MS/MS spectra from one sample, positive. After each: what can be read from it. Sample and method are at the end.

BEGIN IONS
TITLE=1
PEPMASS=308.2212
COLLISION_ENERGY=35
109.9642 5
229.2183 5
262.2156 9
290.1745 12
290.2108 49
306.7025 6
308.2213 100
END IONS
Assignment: Precursor loses H2O to 290.2108, CH2O2 to 262.2156. Eluted at 3.1 min.

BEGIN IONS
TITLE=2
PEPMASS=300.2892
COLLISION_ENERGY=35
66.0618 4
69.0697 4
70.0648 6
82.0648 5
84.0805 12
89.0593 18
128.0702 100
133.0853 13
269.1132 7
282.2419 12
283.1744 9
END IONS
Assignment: The ion is C18H38NO2+. The spectrum may be mixed. Eluted at 3.1 min.

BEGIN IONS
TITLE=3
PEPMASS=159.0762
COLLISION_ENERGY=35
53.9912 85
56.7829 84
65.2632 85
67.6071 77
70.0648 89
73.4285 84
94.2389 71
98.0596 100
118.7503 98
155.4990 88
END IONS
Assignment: Likely formula C6H10N2O3 ([M+H]+, ion C6H11N2O3+). Some main peaks are unassigned, so the spectrum may be mixed. Eluted at 3.2 min.

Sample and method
Organism: Homo sapiens
MS platform: Obitrap ID-X Tribrid
Decomposition stage: Skeletonised
Material: tibial bone
Time: 872 days post-mortem
Clinical group: deceased body donor
Method: HILIC, positive ESI, metabolomics
Title: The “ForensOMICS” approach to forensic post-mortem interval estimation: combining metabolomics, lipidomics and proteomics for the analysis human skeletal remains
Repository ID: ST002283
